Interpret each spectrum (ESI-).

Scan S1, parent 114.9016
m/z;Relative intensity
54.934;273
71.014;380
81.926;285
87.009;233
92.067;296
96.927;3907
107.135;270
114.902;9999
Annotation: No formula scored well. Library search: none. The spectrum may be mixed. Observed at 1547 s. CE 77.

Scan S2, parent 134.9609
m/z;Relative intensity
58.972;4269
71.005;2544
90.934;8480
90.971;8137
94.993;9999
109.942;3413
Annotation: Reads as inorganic or metal-containing ion. Confidence 0.80. The spectrum may be mixed. Observed at 1547 s. CE 77.

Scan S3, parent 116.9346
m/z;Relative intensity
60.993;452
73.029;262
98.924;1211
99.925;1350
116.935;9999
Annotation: Reads as inorganic or metal-containing ion. Confidence 0.80. Observed at 1550 s. CE 77.

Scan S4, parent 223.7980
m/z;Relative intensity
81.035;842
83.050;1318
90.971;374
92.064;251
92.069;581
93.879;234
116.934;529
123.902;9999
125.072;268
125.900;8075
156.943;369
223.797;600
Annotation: No formula scored well. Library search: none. Observed at 1551 s. CE 77.

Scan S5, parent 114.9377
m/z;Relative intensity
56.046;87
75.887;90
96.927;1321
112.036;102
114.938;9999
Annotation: Reads as inorganic or metal-containing ion. Confidence 0.65. The spectrum may be mixed. Observed at 1552 s. CE 77.

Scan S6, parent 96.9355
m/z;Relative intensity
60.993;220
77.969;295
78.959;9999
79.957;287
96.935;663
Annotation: Reads as inorganic or metal-containing ion. Confidence 0.80. The spectrum may be mixed. Observed at 1553 s. CE 77.

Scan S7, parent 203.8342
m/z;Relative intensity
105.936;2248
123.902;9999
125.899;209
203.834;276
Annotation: Reads as inorganic or metal-containing ion. Confidence 0.80. Observed at 1554 s. CE 77.

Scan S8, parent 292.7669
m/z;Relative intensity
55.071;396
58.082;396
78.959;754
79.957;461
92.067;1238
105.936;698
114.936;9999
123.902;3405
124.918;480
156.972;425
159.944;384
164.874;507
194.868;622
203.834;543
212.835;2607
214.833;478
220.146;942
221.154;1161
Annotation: Reads as inorganic or metal-containing ion. Confidence 0.80. Observed at 1554 s. CE 77.

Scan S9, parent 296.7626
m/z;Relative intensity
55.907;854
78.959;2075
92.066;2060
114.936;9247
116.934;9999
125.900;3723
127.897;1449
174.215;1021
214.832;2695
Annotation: Reads as inorganic or metal-containing ion. Confidence 0.80. Observed at 1554 s. CE 77.

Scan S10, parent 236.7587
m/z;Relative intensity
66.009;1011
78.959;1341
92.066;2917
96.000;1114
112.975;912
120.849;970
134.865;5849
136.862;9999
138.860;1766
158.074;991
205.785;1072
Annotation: Reads as inorganic or metal-containing ion. Confidence 0.80. Observed at 1554 s. CE 77.

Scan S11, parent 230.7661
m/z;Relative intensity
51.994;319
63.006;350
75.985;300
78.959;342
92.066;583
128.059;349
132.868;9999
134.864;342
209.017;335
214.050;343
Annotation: Reads as inorganic or metal-containing ion. Confidence 0.80. Observed at 1557 s. CE 77.

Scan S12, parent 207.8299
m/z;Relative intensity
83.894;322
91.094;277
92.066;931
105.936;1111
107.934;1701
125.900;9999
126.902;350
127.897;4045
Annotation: Reads as inorganic or metal-containing ion. Confidence 0.80. Observed at 1560 s. CE 77.

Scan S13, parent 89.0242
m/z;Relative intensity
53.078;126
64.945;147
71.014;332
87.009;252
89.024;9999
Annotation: Ion formula probably C3H5O3-. Observed at 1562 s. CE 77.

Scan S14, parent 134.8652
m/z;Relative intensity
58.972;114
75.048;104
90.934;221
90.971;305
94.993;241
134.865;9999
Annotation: Reads as inorganic or metal-containing ion. Confidence 0.80. Observed at 1565 s. CE 77.

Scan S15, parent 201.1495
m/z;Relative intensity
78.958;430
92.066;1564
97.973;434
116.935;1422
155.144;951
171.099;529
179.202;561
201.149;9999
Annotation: The ion is C11H21O3-. Observed at 1572 s. CE 77.

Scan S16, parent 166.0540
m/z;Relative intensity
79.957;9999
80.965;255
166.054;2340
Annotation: C5H12NO3S-; most likely C5H13NO3S as [M-H]-. No structure assigned. Confidence 0.82. Observed at 1577 s. CE 77.

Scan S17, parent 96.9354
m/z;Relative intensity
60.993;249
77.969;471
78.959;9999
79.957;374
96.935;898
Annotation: Reads as inorganic or metal-containing ion. Confidence 0.80. The spectrum may be mixed. Observed at 1577 s. CE 77.

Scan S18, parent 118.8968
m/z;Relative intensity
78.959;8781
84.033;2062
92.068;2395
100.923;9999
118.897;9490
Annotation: Reads as inorganic or metal-containing ion. Confidence 0.65. The spectrum may be mixed. Observed at 1577 s. CE 77.

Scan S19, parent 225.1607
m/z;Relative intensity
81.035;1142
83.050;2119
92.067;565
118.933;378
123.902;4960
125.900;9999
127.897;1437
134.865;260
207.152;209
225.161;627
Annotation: No formula scored well. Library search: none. The spectrum may be mixed. Observed at 1578 s. CE 77.

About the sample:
Acquired on: Thermo Q Exactive Orbitrap
This injection: method: MS/MS negative mode; run type: pooled QC; chromatography: HILIC; SeQuant ZIC-pHILIC (150 x 4.2 mm, 5 um); material: Cultured cells
Dataset: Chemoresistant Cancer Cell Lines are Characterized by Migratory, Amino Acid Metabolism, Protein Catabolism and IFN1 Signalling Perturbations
